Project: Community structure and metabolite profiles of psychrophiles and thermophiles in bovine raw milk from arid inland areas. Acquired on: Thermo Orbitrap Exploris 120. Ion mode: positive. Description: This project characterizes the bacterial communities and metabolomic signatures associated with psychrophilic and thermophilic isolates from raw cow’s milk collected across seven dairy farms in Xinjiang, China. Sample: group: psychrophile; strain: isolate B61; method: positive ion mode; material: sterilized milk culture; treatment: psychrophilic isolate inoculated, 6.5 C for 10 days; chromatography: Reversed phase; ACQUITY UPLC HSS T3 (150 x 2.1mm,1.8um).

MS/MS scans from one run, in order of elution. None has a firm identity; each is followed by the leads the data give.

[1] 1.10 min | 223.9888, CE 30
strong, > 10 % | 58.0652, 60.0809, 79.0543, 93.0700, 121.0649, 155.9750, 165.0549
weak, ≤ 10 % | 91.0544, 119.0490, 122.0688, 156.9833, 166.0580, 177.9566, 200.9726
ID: Likely inorganic or metal-containing ion. This scan alone may not settle the call. The spectrum may be mixed.

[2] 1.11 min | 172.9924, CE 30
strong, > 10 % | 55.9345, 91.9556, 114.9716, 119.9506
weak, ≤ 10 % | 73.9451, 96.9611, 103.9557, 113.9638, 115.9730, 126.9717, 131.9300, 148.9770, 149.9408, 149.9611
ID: Likely inorganic or metal-containing ion. The spectrum may be mixed.

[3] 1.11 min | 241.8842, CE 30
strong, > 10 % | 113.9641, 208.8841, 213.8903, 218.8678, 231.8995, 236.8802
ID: Likely inorganic or metal-containing ion.

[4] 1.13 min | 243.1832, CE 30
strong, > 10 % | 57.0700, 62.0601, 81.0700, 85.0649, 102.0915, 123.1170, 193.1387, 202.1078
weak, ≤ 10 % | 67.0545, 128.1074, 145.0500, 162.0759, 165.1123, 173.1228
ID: Likely multiply charged ion. This ion alone may not settle the call.

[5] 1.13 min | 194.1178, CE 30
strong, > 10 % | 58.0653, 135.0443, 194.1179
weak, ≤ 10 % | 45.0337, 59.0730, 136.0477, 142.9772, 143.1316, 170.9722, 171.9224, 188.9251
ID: Tentatively (4-carboxyphenyl)methyl-trimethylazanium, C[N+](C)(C)Cc1ccc(C(=O)O)cc1 (C11H16NO2, [M]+).
Ranked candidates for C11H16NO2 [M]+: (4-carboxyphenyl)methyl-trimethylazanium, C[N+](C)(C)Cc1ccc(C(=O)O)cc1: 0.57 | (3-carboxyphenyl)methyl-trimethylazanium, C[N+](C)(C)Cc1cccc(C(=O)O)c1: 0.06 | not listed: 0.37
Peak assignments: 194.1179 C11H16NO2+ (precursor) | 135.0443 C8H7O2+ | 58.0653 C3H8N+

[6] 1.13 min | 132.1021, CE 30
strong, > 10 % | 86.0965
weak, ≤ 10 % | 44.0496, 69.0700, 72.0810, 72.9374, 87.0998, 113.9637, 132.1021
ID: [M+H]+ of C6H13NO2; a weak lead is Leucine, CC(C)CC(N)C(=O)O or something close to it.
Ranked candidates for C6H13NO2 [M+H]+: Leucine, CC(C)CC(N)C(=O)O: 0.48 | Isoleucine, CCC(C)C(N)C(=O)O: 0.09 | not listed: 0.43
Peak assignments: 132.1021 C6H14NO2+ (precursor) | 86.0965 C5H12N+

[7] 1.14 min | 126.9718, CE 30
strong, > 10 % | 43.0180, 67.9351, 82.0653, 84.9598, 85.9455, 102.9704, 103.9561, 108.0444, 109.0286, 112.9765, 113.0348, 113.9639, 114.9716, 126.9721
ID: Likely inorganic or metal-containing ion.

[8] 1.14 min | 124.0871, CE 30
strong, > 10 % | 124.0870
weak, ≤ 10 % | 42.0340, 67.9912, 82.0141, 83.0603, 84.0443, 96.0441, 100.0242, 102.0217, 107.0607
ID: The ion is C6H10N3+.

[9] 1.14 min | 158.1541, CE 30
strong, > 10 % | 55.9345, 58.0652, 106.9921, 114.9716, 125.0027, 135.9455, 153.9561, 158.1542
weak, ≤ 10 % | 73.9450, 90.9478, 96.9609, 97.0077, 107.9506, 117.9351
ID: Likely formula C9H19NO ([M+H]+, ion C9H20NO+). Some main peaks are unassigned, so the spectrum may be mixed.

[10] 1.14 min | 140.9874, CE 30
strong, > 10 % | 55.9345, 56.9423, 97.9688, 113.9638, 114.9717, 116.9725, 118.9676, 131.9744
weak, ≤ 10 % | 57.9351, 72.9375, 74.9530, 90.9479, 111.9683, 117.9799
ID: Likely inorganic or metal-containing ion.

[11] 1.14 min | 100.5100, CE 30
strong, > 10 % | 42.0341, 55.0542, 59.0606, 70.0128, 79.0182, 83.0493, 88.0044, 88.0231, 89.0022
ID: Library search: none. No confident formula.

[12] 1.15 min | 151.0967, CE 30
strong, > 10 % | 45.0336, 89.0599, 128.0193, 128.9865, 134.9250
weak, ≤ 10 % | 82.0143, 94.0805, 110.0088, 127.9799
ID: Tentatively Triethylene glycol, OCCOCCOCCO (C6H14O4, [M+H]+). Likely class: Organooxygen compounds. This scan alone may not settle the call.
Ranked candidates for C6H14O4 [M+H]+: Triethylene glycol, OCCOCCOCCO: 0.58 | 1-[1-(1-hydroxyethoxy)ethoxy]ethanol, CC(O)OC(C)OC(C)O: 0.05 | not listed: 0.37
Peak assignments: 89.0599 C4H9O2+ | 45.0336 C2H5O+

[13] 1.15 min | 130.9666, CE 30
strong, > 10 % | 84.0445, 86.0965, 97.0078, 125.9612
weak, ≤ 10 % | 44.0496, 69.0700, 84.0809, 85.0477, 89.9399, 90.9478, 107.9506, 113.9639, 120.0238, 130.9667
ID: Likely iron adduct ion: FeC2H5NO2+. This scan alone may not settle the call.

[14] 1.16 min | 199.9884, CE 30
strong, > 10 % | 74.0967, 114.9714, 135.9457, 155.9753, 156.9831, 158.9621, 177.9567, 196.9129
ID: Likely inorganic or metal-containing ion.

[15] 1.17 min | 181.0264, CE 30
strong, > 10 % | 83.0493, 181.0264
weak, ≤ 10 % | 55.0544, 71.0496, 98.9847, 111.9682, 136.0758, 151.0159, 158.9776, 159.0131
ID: Ion formula probably C5H10O5P+.
Ranked candidates for C5H9O5P [M+H]+: O=P12OCC(CO)(CO1)CO2: 0.16 | CC1(C=O)COP(=O)(O)OC1: 0.04 | O=P1(O)OCC2(COC2)CO1 (in silico): 0.03 | not listed: 0.77
Peak assignments: 181.0264 C5H10O5P+ (precursor) | 151.0159 C4H8O4P+ | 98.9847 H4O4P+ | 83.0493 C5H7O+ | 71.0496 C4H7O+ | 55.0544 C4H7+
